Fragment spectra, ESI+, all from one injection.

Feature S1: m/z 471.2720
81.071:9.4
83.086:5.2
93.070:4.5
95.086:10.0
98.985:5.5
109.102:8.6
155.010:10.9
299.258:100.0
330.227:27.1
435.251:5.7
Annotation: Tentative composition C26H40NaO6+. This spectrum alone may not be enough to confirm it. It comes off at 10.2 min.

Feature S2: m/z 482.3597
86.097:10.6 (C5H12N+)
89.060:2.1
104.107:100.0 (C5H14NO+)
125.000:6.1 (C2H6O4P+)
184.073:13.5 (C5H15NO4P+)
482.361:17.6 (C24H53NO6P+ precursor)
Annotation: Probably LPC O-16:0, C24H52NO6P, as [M+H]+. It comes off at 10.5 min.

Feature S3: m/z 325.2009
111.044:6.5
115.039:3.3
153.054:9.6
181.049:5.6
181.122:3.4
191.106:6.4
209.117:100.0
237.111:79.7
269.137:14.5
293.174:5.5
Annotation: Ion formula C18H29O5+; adduct and structure open. A better scan would help confirm this. It comes off at 10.1 min.

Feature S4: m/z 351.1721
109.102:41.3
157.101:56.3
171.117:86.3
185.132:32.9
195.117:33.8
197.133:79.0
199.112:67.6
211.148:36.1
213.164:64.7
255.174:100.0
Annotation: Fragments with one fitting formula: 109.102 C8H13+. No confident formula. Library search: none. It comes off at 10.6 min.

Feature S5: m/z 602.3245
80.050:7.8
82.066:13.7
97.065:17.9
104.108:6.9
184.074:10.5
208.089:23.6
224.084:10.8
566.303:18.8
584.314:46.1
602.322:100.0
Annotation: Fragments with one fitting formula: 104.108 C5H14NO+, 97.065 C6H9O+, 82.066 C5H8N+, 80.050 C5H6N+. Often a marker: 104.108 (choline); isomers are possible. No confident formula. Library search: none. It comes off at 10.3 min.

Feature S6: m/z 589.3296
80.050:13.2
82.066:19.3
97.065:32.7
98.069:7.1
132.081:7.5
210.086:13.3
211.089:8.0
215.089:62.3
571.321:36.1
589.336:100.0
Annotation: Losses from the precursor: H2O to 571.321. Fragments with one fitting formula: 132.081 C9H10N+, 97.065 C6H9O+, 82.066 C5H8N+, 80.050 C5H6N+. Ranked ion formulas (unconfirmed): C32H49N2O6S+ 0.38. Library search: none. It comes off at 10.6 min.

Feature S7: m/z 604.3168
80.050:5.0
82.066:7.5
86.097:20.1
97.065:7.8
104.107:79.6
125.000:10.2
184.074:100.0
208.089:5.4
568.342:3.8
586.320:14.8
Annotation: Fragments with one fitting formula: 104.107 C5H14NO+, 97.065 C6H9O+, 86.097 C5H12N+, 82.066 C5H8N+. Often a marker: 104.107 (choline); isomers are possible. No confident formula. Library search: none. It comes off at 10.1 min.

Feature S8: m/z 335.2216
81.071:8.5 (C6H9+)
95.086:7.4 (C7H11+)
107.086:7.5 (C8H11+)
109.102:7.7 (C8H13+)
119.086:8.1 (C9H11+)
163.075:13.7 (C10H11O2+ (C10H20O2 lost))
165.091:14.6 (C10H13O2+ (C10H18O2 lost))
261.185:100.0 (C17H25O2+ (C3H6O2 lost))
317.212:13.2 (C20H29O3+ (H2O lost))
335.223:12.7 (C20H31O4+ precursor)
Annotation: Ion C20H31O4+, likely [M+H]+ of C20H30O4; structure open. It comes off at 10.4 min.

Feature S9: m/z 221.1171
105.070:2.9
133.101:4.2
137.060:15.1 (C8H9O2+ (C5H8O lost))
161.096:100.0 (C11H13O+ (C2H4O2 lost))
165.055:81.5 (C9H9O3+ (C4H8 lost))
175.112:23.0 (C12H15O+ (CH2O2 lost))
179.107:66.0 (C11H15O2+ (C2H2O lost))
193.122:3.9
203.107:20.2 (C13H15O2+ (H2O lost))
221.117:66.3 (C13H17O3+ precursor)
Annotation: Ion C13H17O3+, likely [M+H]+ of C13H16O3; structure open. It comes off at 10.3 min.
Possible structures for C13H16O3 [M+H]+ (probability): CC(=O)C=CC12OC1(C)C=CC(=O)C2(C)C: 29%; 7-tert-butyl-1-oxaspiro[4.5]deca-6,9-diene-2,8-dione, CC(C)(C)C1=CC2(C=CC1=O)CCC(=O)O2: 5%; something else: 66%

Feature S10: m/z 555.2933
81.071:11.1 (C6H9+)
83.086:7.7 (C6H11+)
85.102:8.7 (C6H13+)
95.086:16.6 (C7H11+)
98.985:31.5 (H4O4P+)
109.102:10.1 (C8H13+)
155.010:100.0 (C3H8O5P+)
239.237:7.0 (C16H31O+)
313.274:76.0
438.172:5.7
Annotation: Probably LPI 16:0, C25H49O12P, as [M+H-H2O]+. It comes off at 10.2 min.

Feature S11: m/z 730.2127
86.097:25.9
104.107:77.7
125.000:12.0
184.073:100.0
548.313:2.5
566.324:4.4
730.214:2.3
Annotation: Fragments with one fitting formula: 104.107 C5H14NO+, 86.097 C5H12N+. Often a marker: 104.107 (choline); isomers are possible. No confident formula. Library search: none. It comes off at 10.2 min.

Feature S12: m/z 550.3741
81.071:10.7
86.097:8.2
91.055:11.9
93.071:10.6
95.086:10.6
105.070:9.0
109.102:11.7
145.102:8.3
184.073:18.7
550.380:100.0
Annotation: Fragments with one fitting formula: 109.102 C8H13+, 105.070 C8H9+, 95.086 C7H11+, 93.071 C7H9+, 91.055 C7H7+, 81.071 C6H9+. Often a marker: 91.055 (benzyl or tropylium); isomers are possible. No confident formula. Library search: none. It comes off at 10.1 min.

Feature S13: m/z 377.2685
81.071:35.6 (C6H9+)
119.086:32.1 (C9H11+)
131.086:38.2 (C10H11+)
133.101:35.6
145.101:33.4
173.133:32.9 (C13H17+)
201.164:46.1 (C15H21+ (C8H16O4 lost))
267.211:77.1 (C20H27+ (C3H10O4 lost))
285.221:100.0
377.269:81.3 (C23H37O4+ precursor)
Annotation: Ion formula C23H37O4+; adduct and structure open. It comes off at 10.1 min.

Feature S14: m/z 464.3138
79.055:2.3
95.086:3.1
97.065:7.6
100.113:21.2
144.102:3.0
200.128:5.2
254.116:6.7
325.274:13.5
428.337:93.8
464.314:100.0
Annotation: Fragments with one fitting formula: 100.113 C6H14N+, 97.065 C6H9O+. No confident formula. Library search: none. It comes off at 10.4 min.

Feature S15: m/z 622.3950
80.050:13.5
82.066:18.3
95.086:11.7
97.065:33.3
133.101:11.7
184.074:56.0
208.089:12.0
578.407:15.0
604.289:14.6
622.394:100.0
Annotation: Losses from the precursor: CO2 to 578.407. Ranked ion formulas (unconfirmed): C34H56NO9+ 0.67. Assuming C34H56NO9+: assigned ions: 578.407 C33H56NO7+, 97.065 C6H9O+, 95.086 C7H11+. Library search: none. It comes off at 10.5 min.

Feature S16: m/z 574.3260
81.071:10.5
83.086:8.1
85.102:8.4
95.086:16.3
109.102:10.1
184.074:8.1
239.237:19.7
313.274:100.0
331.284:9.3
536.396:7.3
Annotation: Ion formula C25H52NO11S+; adduct and structure open. It comes off at 10.5 min.

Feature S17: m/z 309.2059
85.029:91.6 (C4H5O2+)
87.045:13.9 (C4H7O2+)
115.039:91.6 (C5H7O3+ (C13H22O lost))
161.096:11.6 (C11H13O+ (C7H16O3 lost))
165.055:9.8 (C9H9O3+ (C9H20O lost))
175.112:32.5 (C12H15O+ (C6H14O3 lost))
193.122:15.6 (C12H17O2+ (C6H12O2 lost))
203.107:13.0
221.117:100.0
253.143:18.2
Annotation: Ion C18H29O4+, likely [M+H]+ of C18H28O4; structure open. It comes off at 10.3 min.

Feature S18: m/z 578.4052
95.086:5.4 (C7H11+)
133.101:4.0
156.102:8.3 (C8H14NO2+)
220.170:4.9 (C14H22NO+)
280.190:4.3
294.206:4.4
500.373:10.6
518.384:11.0
560.395:9.6 (C33H54NO6+ (H2O lost))
578.406:100.0 (C33H56NO7+ precursor)
Annotation: Tentative composition C33H56NO7+. It comes off at 10.4 min.

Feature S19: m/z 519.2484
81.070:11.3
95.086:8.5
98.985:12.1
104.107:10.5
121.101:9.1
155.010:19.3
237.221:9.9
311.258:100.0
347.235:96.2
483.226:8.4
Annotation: Fragments with one fitting formula: 104.107 C5H14NO+, 95.086 C7H11+, 81.070 C6H9+. No confident formula. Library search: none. It comes off at 10.3 min.

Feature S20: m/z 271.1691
95.086:8.9 (C7H11+ (C11H12O2 lost))
151.076:9.4 (C9H11O2+ (C9H12 lost))
157.101:8.7 (C12H13+ (C6H10O2 lost))
171.117:10.6 (C13H15+ (C5H8O2 lost))
211.148:12.4 (C16H19+ (C2H4O2 lost))
213.128:13.9 (C15H17O+ (C3H6O lost))
225.164:15.6 (C17H21+ (CH2O2 lost))
229.159:8.7
253.159:15.9
271.169:100.0 (C18H23O2+ precursor)
Annotation: Ion formula C18H23O2+; adduct and structure open. May be an in-source fragment. It comes off at 10.4 min.

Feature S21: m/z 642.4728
93.070:7.0 (C7H9+)
107.086:7.5 (C8H11+)
109.102:7.0 (C8H13+)
131.086:6.8 (C10H11+)
164.107:7.8 (C10H14NO+)
184.073:6.7 (C9H12O4+•)
416.280:6.7
606.452:12.7
624.462:42.5
642.473:100.0 (C39H64NO6+ precursor)
Annotation: Ion formula C39H64NO6+; adduct and structure open. It comes off at 10.1 min.

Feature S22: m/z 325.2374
79.055:43.7 (C6H7+)
81.071:69.7 (C6H9+)
93.070:84.2 (C7H9+)
107.086:52.6 (C8H11+)
121.101:71.0
135.117:97.3 (C10H15+ (C9H18O4 lost))
149.133:63.2 (C11H17+ (C8H16O4 lost))
159.117:45.8 (C12H15+ (C7H18O4 lost))
215.180:100.0 (C16H23+ (C3H10O4 lost))
233.190:91.4 (C16H25O+ (C3H8O3 lost))
Annotation: Probably MG 16:3, C19H32O4, as [M+H]+. It comes off at 10.3 min.

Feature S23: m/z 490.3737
81.071:5.7 (C6H9+)
95.086:6.4 (C7H11+)
104.107:92.6 (C5H14NO+)
107.086:4.2 (C8H11+)
109.101:4.9 (C8H13+)
132.102:17.7 (C6H14NO2+)
133.101:5.3
178.108:4.8 (C7H16NO4+)
452.338:6.2
490.374:100.0 (C26H52NO7+ precursor)
Annotation: [M+H]+ of C26H51NO7; probably LDGCC 16:0, CCCCCCCCCCCCCCCC(=O)OCC(O)COC(OCC[N+](C)(C)C)C(=O)[O-] or a near isomer. A better scan would help confirm this. It comes off at 10.2 min.
Possible structures for C26H51NO7 [M+H]+ (probability): LDGCC 16:0, CCCCCCCCCCCCCCCC(=O)OCC(O)COC(OCC[N+](C)(C)C)C(=O)[O-]: 14%; something else: 86%

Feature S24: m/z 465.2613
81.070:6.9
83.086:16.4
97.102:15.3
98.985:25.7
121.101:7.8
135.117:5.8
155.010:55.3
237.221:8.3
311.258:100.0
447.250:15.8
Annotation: Tentative composition C22H42O8P+. It comes off at 10.4 min.

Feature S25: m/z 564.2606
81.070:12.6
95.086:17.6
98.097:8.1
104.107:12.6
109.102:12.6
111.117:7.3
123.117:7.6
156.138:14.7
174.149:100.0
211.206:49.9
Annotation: Fragments with one fitting formula: 156.138 C9H18NO+, 123.117 C9H15+, 111.117 C8H15+, 109.102 C8H13+, 104.107 C5H14NO+, 98.097 C6H12N+, 95.086 C7H11+, 81.070 C6H9+. No confident formula. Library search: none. It comes off at 10.2 min.

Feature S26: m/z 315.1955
85.065:4.4 (C5H9O+)
133.101:4.3
157.101:3.7 (C12H13+ (C8H14O3 lost))
161.096:6.6 (C11H13O+ (C9H14O2 lost))
171.117:4.3 (C13H15+ (C7H12O3 lost))
189.127:4.8 (C13H17O+ (C7H10O2 lost))
203.070:20.1 (C12H11O3+ (C8H16 lost))
255.174:4.1 (C18H23O+ (C2H4O2 lost))
259.133:34.3 (C16H19O3+ (C4H8 lost))
315.196:100.0 (C20H27O3+ precursor)
Annotation: Ion C20H27O3+, likely [M+H]+ of C20H26O3; structure open. It comes off at 10.5 min.

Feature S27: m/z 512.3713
86.097:11.0 (C5H12N+)
89.060:4.0
102.055:36.7 (C4H8NO2+)
104.107:100.0 (C5H14NO+)
109.102:4.2 (C8H13+)
125.000:6.0 (C2H6O4P+)
184.073:17.3 (C5H15NO4P+)
313.273:12.5
349.295:3.5
512.372:21.3 (C25H55NO7P+ precursor)
Annotation: Ion C25H55NO7P+, likely [M+H]+ of C25H54NO7P; structure open. It comes off at 10.2 min.

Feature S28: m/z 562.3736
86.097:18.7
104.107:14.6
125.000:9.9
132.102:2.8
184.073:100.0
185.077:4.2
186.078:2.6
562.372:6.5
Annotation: Fragments with one fitting formula: 104.107 C5H14NO+, 86.097 C5H12N+. No confident formula. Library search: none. It comes off at 10.1 min.

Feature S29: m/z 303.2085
75.000:16.7
81.071:8.3 (C6H9+)
83.086:3.3 (C6H11+)
85.102:8.1 (C6H13+)
95.086:14.1 (C7H11+)
97.102:3.2 (C7H13+)
109.102:7.8 (C8H13+ (C10H19KO lost))
123.117:3.4 (C9H15+ (C9H17KO lost))
225.128:5.1
303.209:100.0 (C18H32KO+ precursor)
Annotation: Tentative composition C18H32KO+. Another ion of the same compound would help confirm this. It comes off at 10.5 min.

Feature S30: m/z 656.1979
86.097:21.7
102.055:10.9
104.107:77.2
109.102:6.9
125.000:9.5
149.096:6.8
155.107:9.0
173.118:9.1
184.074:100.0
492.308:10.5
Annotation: Fragments with one fitting formula: 173.118 C9H17O3+, 155.107 C9H15O2+, 149.096 C10H13O+, 109.102 C8H13+, 104.107 C5H14NO+, 102.055 C4H8NO2+, 86.097 C5H12N+. Often a marker: 104.107 (choline); isomers are possible. No confident formula. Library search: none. It comes off at 10.1 min.

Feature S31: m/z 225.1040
109.102:79.2 (C8H13+ (C5H5ClO lost))
143.026:100.0 (C7H8ClO+ (C6H10 lost))
147.081:15.6 (C10H11O+ (C3H7Cl lost))
147.117:18.7 (C11H15+ (C2H3ClO lost))
165.047:12.9 (C10H10Cl+ (C3H8O lost))
169.042:35.4 (C9H10ClO+ (C4H8 lost))
171.117:34.3 (C13H15+ (H3ClO lost))
189.128:35.2 (C13H17O+ (HCl lost))
207.094:18.0 (C13H16Cl+ (H2O lost))
225.104:26.0 (C13H18ClO+ precursor)
Annotation: Ion C13H18ClO+, likely [M+H]+ of C13H17ClO; structure open. It comes off at 10.1 min.

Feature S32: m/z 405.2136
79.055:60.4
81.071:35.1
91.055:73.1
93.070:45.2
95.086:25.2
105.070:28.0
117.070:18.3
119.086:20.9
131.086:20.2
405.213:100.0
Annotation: Fragments with one fitting formula: 131.086 C10H11+, 119.086 C9H11+, 117.070 C9H9+, 105.070 C8H9+, 95.086 C7H11+, 93.070 C7H9+, 91.055 C7H7+, 81.071 C6H9+, 79.055 C6H7+. Often a marker: 91.055 (benzyl or tropylium); isomers are possible. Ranked ion formulas (unconfirmed): C26H27F2N2+ 0.29; C20H29N4O5+ 0.27. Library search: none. It comes off at 10.1 min.

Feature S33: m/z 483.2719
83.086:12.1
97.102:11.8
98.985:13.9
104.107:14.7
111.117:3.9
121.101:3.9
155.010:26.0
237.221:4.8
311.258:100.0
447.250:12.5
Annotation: Ion formula C22H44O9P+; adduct and structure open. It comes off at 10.4 min.

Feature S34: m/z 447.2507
81.071:16.5 (C6H9+)
83.086:33.7 (C6H11+)
97.102:31.5 (C7H13+)
98.985:52.8 (H4O4P+)
137.000:98.0 (C3H6O4P+)
155.010:83.4 (C3H8O5P+)
193.026:17.3 (C6H10O5P+)
237.221:17.1 (C16H29O+)
311.258:92.3
447.251:100.0 (C22H40O7P+ precursor)
Annotation: Tentative composition C22H40O7P+. It comes off at 10.4 min.

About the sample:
Source given for the study: environmental samples
MS platform: Q Exactive
Preparation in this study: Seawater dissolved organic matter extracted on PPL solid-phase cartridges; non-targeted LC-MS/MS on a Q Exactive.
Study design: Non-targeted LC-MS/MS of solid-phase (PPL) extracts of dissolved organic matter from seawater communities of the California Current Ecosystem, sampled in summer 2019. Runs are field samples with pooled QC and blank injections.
Extract: PPL solid-phase extraction
Material: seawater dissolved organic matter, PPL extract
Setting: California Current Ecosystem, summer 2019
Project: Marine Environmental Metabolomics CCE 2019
